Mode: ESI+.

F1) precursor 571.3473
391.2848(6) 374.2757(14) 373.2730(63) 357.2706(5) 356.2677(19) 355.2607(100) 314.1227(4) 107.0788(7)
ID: Ion formula C30H51O10+; adduct and structure open. Some main peaks are unassigned, so the spectrum may be mixed. Retention time: 13.9 min.

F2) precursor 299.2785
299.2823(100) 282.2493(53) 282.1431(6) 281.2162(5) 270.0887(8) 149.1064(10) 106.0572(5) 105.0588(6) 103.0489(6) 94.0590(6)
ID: Mass differences fit NH3 to 282.2493. Ranked ion formulas (unconfirmed): C16H35N4O+, score 0.48. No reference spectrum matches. Retention time: 13.9 min.

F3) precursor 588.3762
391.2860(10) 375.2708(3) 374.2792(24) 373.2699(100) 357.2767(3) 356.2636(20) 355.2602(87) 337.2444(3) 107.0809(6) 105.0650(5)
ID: Tentative composition C30H54NO10+. Retention time: 13.9 min.

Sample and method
Organism: Bacteria (unidentified marine isolate)
Acquired on: micrOTOF-Q II
Study design: Marine bacteria isolates were grown in A1 liquid medium and extracted with ethyl acetate for molecular networking. Isolates are annotated with insecticidal and cytotoxic activity and origin.
Medium: A1 liquid medium
Material: bacterial culture extract
Method: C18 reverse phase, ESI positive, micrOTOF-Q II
Insecticidal activity class: C
Extract: ethyl acetate
Title: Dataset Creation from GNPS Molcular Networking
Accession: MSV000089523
